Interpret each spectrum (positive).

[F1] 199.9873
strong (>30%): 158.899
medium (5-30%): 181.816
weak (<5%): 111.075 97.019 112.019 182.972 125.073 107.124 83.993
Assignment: Reads as inorganic or metal-containing ion. This scan alone may not settle the call. The spectrum may be mixed. Eluted at 1401 s. Energy setting: 35.

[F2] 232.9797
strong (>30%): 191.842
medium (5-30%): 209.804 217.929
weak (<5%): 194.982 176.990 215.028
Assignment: Reads as inorganic or metal-containing ion. This scan alone may not settle the call. Eluted at 1429 s. Energy setting: 35.

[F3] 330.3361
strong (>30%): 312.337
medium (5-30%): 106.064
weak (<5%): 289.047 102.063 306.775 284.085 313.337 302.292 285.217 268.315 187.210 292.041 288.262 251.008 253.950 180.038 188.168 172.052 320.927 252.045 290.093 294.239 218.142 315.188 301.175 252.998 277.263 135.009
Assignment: Tentative composition C20H44NO2+. Some main peaks are unassigned, so the spectrum may be mixed. The spectrum may be mixed. Eluted at 1381 s. Energy setting: 35.

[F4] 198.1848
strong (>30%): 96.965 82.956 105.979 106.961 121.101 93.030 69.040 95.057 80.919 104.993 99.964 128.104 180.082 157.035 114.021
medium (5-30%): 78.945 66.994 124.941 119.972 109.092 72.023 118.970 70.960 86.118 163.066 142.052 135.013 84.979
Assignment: Tentative composition C12H24NO+. This scan alone may not settle the call. Some main peaks are unassigned, so the spectrum may be mixed. Eluted at 1387 s. Energy setting: 35.

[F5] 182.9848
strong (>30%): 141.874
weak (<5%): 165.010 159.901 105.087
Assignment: Reads as inorganic or metal-containing ion. Eluted at 1394 s. Energy setting: 35.

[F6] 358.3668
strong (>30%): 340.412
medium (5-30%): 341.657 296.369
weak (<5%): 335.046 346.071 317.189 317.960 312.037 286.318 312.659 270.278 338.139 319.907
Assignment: Tentative composition C22H48NO2+. This scan alone may not settle the call. Some main peaks are unassigned, so the spectrum may be mixed. Eluted at 1401 s. Energy setting: 35.

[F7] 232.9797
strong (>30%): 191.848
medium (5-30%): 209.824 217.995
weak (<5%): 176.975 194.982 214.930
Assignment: Reads as inorganic or metal-containing ion. This scan alone may not settle the call. Eluted at 1424 s. Energy setting: 35.

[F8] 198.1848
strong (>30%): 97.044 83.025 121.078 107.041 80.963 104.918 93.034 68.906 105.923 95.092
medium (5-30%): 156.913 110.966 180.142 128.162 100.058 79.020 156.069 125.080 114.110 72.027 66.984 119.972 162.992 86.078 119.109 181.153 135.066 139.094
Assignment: Tentative composition C12H24NO+. Some main peaks are unassigned, so the spectrum may be mixed. Eluted at 1415 s. Energy setting: 35.

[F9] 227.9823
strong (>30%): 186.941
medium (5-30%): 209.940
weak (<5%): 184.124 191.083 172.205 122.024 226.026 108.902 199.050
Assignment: Reads as inorganic or metal-containing ion. Eluted at 1378 s. Energy setting: 35.

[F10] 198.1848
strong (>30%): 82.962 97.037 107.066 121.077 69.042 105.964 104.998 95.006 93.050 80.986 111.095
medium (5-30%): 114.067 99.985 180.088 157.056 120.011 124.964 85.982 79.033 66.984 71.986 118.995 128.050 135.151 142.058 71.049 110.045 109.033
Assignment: Tentative composition C12H24NO+. Some main peaks are unassigned, so the spectrum may be mixed. Eluted at 1366 s. Energy setting: 35.

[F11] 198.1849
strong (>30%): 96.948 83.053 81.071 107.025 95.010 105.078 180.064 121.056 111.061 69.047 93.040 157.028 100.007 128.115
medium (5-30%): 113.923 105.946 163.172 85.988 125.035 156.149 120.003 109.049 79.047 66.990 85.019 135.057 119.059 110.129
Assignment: Tentative composition C12H24NO+. Some main peaks are unassigned, so the spectrum may be mixed. Eluted at 1391 s. Energy setting: 35.

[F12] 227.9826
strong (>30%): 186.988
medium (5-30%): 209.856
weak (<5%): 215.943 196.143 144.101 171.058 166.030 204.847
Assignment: Reads as inorganic or metal-containing ion. The spectrum may be mixed. Eluted at 1399 s. Energy setting: 35.

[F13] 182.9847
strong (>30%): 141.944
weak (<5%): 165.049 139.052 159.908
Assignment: Reads as inorganic or metal-containing ion. Eluted at 1392 s. Energy setting: 35.

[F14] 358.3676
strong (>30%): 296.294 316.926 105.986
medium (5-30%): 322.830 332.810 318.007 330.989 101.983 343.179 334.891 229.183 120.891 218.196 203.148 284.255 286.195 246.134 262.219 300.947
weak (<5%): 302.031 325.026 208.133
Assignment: Composition C22H48NO2+; not identified further. Some main peaks are unassigned, so the spectrum may be mixed. Eluted at 1397 s. Energy setting: 35.

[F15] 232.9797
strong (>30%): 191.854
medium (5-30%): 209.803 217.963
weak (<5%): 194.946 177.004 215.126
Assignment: Reads as inorganic or metal-containing ion. Eluted at 1403 s. Energy setting: 35.

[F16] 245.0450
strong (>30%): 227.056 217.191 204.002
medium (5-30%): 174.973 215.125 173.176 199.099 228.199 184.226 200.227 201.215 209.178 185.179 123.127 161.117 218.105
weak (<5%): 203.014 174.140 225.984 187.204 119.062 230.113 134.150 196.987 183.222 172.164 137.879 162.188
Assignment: Unknown. Eluted at 1409 s. Energy setting: 35.

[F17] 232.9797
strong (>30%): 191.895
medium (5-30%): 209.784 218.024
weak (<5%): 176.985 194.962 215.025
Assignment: Reads as inorganic or metal-containing ion. Eluted at 1398 s. Energy setting: 35.

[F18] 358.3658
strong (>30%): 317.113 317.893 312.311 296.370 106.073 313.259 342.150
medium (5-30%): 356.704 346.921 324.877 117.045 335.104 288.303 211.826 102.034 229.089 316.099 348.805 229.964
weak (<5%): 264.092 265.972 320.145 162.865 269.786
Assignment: By mass alone: 117.045 C7H5N2+, 102.034 C7H4N+. Eluted at 1376 s. Energy setting: 35.

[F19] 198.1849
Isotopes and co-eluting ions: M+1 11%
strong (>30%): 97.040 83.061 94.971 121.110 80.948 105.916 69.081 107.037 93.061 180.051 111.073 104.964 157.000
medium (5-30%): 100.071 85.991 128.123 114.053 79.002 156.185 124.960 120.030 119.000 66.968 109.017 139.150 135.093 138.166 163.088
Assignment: Tentative composition C12H24NO+. Some main peaks are unassigned, so the spectrum may be mixed. Eluted at 1417 s. Energy setting: 35.

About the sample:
Acquired on: LTQ-FT (Thermo Fisher Scientific)
This injection: blank injection
Title: LC-MS analysis of parsley
